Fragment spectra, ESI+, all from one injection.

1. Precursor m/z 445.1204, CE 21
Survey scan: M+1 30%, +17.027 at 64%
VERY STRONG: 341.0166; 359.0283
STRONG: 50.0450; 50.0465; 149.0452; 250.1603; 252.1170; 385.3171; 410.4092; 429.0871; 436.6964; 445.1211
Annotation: Likely siloxane background ion. A better scan would help confirm this. (p = 0.93). Elutes at 22.8 min.

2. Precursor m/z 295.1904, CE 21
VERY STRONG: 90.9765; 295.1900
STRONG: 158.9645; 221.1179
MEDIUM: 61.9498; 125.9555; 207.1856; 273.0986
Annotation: Ion formula C17H27O4+; adduct and structure open. This ion alone may not settle the call. Much of the strong signal is not assigned to this ion. The spectrum may be mixed. Elutes at 22.8 min.

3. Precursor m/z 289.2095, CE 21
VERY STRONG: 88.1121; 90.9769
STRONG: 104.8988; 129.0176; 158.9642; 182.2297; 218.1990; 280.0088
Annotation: Likely inorganic or metal-containing ion. A better scan would help confirm this. (p = 0.78) The spectrum may be mixed. Elutes at 22.8 min.

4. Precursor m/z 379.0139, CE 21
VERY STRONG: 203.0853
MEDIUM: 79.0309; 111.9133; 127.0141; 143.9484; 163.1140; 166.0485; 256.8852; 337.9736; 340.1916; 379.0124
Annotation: Likely inorganic or metal-containing ion. A better scan would help confirm this. (p = 0.78). Elutes at 22.8 min.

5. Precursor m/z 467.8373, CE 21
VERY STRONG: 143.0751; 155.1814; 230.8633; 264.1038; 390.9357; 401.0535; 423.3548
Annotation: Likely inorganic or metal-containing ion. A better scan would help confirm this. (p = 0.78) The spectrum may be mixed. Elutes at 22.8 min.

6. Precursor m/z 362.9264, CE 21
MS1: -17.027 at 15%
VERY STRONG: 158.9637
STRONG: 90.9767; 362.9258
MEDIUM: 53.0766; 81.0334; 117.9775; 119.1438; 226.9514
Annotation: Reads as salt cluster ion (C5H5O10Na6+). (p = 0.97). Elutes at 22.8 min.

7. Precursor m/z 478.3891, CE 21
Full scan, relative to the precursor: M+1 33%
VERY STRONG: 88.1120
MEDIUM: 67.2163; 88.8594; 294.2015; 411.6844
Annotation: Ion formula C29H52NO4+; adduct and structure open. Class: Steroids and steroid derivatives. (p = 0.92). Elutes at 22.9 min.
Peak formulas, by exact mass: m/z 88.1120 C5H14N+

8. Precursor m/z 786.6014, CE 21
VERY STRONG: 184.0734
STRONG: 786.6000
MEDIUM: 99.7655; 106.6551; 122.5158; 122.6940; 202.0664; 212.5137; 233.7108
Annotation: Tentative composition C44H85NO8P+. A better scan would help confirm this. The spectrum may be mixed. Elutes at 22.9 min.

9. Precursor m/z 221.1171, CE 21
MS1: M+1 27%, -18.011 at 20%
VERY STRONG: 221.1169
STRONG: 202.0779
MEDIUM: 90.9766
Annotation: Tentative composition C13H17O3+. Possibly formed in the source. Elutes at 22.9 min.

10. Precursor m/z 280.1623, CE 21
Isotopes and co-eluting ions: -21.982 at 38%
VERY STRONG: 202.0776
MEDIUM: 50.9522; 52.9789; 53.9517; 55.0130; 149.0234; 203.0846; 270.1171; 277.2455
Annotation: Ion formula C16H23O4+; adduct and structure open. What was isolated is the M+1 isotope of that ion. Elutes at 22.9 min.

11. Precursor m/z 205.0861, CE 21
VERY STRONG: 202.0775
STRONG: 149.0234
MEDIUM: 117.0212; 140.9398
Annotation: Tentative composition C12H13O3+. Elutes at 22.9 min.

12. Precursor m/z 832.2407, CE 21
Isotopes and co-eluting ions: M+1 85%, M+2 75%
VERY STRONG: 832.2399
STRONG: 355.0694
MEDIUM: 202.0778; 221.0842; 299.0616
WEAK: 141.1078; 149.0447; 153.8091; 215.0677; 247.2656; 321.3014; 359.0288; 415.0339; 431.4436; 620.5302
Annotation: Likely siloxane background ion. (p = 0.95). Elutes at 22.9 min.

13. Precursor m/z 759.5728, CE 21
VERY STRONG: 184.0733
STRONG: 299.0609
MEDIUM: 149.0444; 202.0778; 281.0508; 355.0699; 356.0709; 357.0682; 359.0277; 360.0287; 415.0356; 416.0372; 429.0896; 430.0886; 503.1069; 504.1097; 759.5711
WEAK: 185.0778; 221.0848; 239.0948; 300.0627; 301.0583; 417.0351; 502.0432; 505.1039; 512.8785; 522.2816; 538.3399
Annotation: Not annotated. Elutes at 22.9 min.

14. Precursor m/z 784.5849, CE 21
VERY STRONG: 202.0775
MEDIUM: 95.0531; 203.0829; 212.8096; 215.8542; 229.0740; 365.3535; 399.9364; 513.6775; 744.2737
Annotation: Likely the lipid PC 36:3 (C44H82NO8P, [M+H]+). Elutes at 22.9 min.

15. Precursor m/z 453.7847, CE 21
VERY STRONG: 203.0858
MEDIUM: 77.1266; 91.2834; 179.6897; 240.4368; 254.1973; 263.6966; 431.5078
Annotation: Likely inorganic or metal-containing ion. A better scan would help confirm this. (p = 0.78). Elutes at 23.0 min.

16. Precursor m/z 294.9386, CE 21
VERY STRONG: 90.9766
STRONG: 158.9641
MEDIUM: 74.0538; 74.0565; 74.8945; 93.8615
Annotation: Likely inorganic or metal-containing ion. (p = 0.65). Elutes at 23.0 min.

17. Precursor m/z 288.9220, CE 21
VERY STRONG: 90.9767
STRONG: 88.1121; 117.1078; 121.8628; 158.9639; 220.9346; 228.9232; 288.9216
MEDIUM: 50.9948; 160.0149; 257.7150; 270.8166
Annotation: Likely inorganic or metal-containing ion. (p = 0.65). Elutes at 23.0 min.

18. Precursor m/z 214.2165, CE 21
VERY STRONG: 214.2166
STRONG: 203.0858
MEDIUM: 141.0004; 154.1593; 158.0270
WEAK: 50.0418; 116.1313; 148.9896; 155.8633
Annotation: Tentative composition C13H28NO+. The call may need more than this one scan. Elutes at 23.0 min.

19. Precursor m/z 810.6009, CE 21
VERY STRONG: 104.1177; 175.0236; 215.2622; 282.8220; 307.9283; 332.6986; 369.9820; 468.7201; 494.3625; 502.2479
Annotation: Tentative composition C46H85NO8P+. Much of the strong signal is not assigned to this ion. Elutes at 23.0 min.

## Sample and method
Organism: Homo sapiens; human cytomegalovirus
MS platform: Thermo Orbitrap Exploris 240
Method: positive mode, reversed phase C18
Dose: 100 ug/mL
Strain: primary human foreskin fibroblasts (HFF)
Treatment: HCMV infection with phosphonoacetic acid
Material: cultured primary fibroblast cells
Time: 72 hours post infection
Study: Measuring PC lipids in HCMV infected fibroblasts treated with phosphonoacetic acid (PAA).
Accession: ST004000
